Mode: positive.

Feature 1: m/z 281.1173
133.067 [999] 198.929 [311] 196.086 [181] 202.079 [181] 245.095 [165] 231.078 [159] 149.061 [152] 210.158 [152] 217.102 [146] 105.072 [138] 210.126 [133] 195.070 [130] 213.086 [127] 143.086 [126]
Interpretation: Ion formula probably C18H17O3+. Much of the strong signal is not assigned to this ion. tR 5.5 min. CE 15.

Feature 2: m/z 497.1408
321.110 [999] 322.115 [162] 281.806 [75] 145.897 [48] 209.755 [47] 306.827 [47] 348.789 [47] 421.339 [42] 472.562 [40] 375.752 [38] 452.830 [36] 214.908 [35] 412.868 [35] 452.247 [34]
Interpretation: Ion formula probably C24H26NaO10+. A better scan would help confirm this. tR 5.5 min. CE 15.
Annotated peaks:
- m/z 321.110 C18H18NaO4+

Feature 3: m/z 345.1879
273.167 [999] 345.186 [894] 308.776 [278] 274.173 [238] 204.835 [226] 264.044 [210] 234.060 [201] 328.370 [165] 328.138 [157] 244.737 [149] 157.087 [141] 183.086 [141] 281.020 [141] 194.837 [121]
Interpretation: Composition C15H30NaO7+; not identified further. A better scan would help confirm this. tR 5.7 min. CE 15.

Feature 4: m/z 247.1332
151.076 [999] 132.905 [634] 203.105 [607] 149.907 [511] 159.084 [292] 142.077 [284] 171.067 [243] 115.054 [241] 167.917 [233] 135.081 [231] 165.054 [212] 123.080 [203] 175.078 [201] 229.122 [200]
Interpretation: Ion formula probably C15H19O3+. tR 5.6 min. CE 15.

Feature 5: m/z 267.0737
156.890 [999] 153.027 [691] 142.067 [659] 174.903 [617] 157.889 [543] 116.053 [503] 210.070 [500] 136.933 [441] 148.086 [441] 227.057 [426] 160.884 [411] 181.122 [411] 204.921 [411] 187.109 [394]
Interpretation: Ion formula probably C13H12N2NaO3+. A better scan would help confirm this. Much of the strong signal is not assigned to this ion. tR 5.6 min. CE 15.

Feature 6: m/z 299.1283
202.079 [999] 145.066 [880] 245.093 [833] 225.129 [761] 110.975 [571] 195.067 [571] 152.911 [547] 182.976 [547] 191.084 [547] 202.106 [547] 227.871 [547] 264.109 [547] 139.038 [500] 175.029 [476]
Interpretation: Ion formula probably C18H19O4+. Much of the strong signal is not assigned to this ion. tR 5.5 min. CE 15.

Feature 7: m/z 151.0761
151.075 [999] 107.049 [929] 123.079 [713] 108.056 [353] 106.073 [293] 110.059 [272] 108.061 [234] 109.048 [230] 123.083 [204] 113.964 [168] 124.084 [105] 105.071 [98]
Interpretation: Composition C9H11O2+; not identified further. A better scan would help confirm this. tR 5.6 min. CE 15.

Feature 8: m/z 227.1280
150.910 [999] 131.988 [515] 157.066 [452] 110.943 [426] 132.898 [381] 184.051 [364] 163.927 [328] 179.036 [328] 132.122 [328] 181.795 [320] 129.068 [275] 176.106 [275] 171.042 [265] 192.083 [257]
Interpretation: Ion formula probably C12H19O4+. Possibly formed in the source. Much of the strong signal is not assigned to this ion. tR 5.4 min. CE 15.

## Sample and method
Acquired on: Waters SYNAPT G2-S
